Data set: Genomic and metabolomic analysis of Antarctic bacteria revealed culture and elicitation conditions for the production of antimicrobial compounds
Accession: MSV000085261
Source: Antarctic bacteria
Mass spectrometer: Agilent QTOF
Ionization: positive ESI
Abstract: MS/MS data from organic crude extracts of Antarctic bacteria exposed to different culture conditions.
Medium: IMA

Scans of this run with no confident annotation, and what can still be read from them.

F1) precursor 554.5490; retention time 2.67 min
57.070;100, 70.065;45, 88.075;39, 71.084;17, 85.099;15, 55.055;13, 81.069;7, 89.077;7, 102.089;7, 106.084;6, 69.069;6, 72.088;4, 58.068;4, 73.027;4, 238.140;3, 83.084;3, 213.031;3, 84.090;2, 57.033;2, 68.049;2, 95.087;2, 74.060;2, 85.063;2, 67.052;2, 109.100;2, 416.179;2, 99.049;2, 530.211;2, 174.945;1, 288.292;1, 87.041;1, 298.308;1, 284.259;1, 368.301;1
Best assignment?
Best ion formula, uncertain: C35H72NO3+. Estimated probability 0.88.
Annotated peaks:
- 85.099 = C6H13+
- 81.069 = C6H9+
- 71.084 = C5H11+
- 69.069 = C5H9+
- 57.070 = C4H9+
- 55.055 = C4H7+

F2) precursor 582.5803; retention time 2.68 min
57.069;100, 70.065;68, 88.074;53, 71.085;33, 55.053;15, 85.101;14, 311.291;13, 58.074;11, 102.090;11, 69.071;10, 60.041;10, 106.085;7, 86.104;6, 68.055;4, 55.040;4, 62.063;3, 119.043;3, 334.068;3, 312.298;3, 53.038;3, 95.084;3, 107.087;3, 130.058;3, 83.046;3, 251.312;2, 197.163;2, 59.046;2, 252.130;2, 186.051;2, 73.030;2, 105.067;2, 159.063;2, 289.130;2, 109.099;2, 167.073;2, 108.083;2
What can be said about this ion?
Ranked ion formulas (unconfirmed): C37H76NO3+, score 0.80. Top candidate: [M+H]+ of C37H75NO3. Under C37H76NO3+: main product ions: 311.291 C20H39O2+, 106.085 C4H12NO2+, 102.090 C5H12NO+, 88.074 C4H10NO+, 85.101 C6H13+, 71.085 C5H11+, 70.065 C4H8N+, 57.069 C4H9+, 55.053 C4H7+. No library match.

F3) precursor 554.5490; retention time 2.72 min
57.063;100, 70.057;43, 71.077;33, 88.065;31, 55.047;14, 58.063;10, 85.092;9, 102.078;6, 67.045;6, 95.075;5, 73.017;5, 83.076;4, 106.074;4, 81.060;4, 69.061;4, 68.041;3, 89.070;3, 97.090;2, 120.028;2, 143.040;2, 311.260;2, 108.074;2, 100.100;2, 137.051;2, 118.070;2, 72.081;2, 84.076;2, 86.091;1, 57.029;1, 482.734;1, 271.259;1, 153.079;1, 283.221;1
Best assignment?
Best ion formula, uncertain: C35H72NO3+. A better scan would help confirm this. Much of the strong signal is not assigned to this ion.

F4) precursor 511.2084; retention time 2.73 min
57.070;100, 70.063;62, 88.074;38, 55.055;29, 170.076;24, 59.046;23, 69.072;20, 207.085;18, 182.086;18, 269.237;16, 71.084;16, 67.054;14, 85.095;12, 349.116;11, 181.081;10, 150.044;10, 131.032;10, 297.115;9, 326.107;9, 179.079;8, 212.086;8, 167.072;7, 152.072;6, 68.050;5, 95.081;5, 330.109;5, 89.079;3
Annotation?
Best ion formula, uncertain: C27H32ClN4O4+. Estimated probability 0.59.
Annotated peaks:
- 330.109 = C21H16NO3+ (loss of C6H16ClN3O)
- 326.107 = C18H17ClN3O+ (loss of C9H15NO3)
- 297.115 = C18H18ClN2+
- 179.079 = C9H11N2O2+
- 88.074 = C4H10NO+
- 71.084 = C5H11+
- 68.050 = C4H6N+
- 67.054 = C5H7+
- 57.070 = C4H9+
- 55.055 = C4H7+

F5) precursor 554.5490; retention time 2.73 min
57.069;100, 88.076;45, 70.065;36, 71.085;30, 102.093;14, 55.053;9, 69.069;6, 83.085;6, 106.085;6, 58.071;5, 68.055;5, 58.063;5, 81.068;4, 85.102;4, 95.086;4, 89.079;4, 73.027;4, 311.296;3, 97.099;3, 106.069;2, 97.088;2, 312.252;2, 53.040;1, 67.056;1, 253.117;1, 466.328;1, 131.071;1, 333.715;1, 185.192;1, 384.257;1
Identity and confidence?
Best ion formula, uncertain: C35H72NO3+. Estimated probability 0.88.
Annotated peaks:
- 85.102 = C6H13+
- 83.085 = C6H11+
- 81.068 = C6H9+
- 71.085 = C5H11+
- 69.069 = C5H9+
- 57.069 = C4H9+
- 55.053 = C4H7+

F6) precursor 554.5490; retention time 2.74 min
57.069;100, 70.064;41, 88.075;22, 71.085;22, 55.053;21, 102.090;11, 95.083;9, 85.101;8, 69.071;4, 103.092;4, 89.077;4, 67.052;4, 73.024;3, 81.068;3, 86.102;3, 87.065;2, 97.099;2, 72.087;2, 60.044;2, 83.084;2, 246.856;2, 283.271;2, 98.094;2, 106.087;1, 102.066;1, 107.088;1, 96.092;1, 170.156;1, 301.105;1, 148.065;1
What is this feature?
Best ion formula, uncertain: C35H72NO3+. Estimated probability 0.88.
Annotated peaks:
- 85.101 = C6H13+
- 71.085 = C5H11+
- 69.071 = C5H9+
- 57.069 = C4H9+
- 55.053 = C4H7+

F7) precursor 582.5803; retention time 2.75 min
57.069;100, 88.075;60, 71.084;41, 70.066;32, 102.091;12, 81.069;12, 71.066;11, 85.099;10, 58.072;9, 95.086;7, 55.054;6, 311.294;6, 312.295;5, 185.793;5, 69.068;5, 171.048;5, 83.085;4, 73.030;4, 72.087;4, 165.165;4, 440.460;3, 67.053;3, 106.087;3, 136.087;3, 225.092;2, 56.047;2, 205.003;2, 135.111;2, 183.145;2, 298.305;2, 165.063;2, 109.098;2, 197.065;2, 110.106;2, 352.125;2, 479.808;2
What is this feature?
Ranked ion formulas (unconfirmed): C37H76NO3+, score 0.79. Top candidate: [M+H]+ of C37H75NO3. Under C37H76NO3+: main product ions: 311.294 C20H39O2+, 102.091 C5H12NO+, 95.086 C7H11+, 88.075 C4H10NO+, 85.099 C6H13+, 83.085 C6H11+, 81.069 C6H9+, 71.084 C5H11+, 70.066 C4H8N+, 57.069 C4H9+, 55.054 C4H7+. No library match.

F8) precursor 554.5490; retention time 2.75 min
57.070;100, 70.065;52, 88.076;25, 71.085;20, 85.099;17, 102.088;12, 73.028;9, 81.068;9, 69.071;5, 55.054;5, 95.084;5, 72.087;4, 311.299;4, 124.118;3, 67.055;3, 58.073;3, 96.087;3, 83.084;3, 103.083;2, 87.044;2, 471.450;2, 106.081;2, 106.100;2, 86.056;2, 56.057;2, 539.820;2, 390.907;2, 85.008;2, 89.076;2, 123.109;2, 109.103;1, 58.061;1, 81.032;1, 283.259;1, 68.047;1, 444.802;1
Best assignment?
Best ion formula, uncertain: C35H72NO3+. Estimated probability 0.88.
Annotated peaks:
- 81.068 = C6H9+
- 73.028 = C3H5O2+
- 71.085 = C5H11+
- 69.071 = C5H9+
- 57.070 = C4H9+
- 55.054 = C4H7+
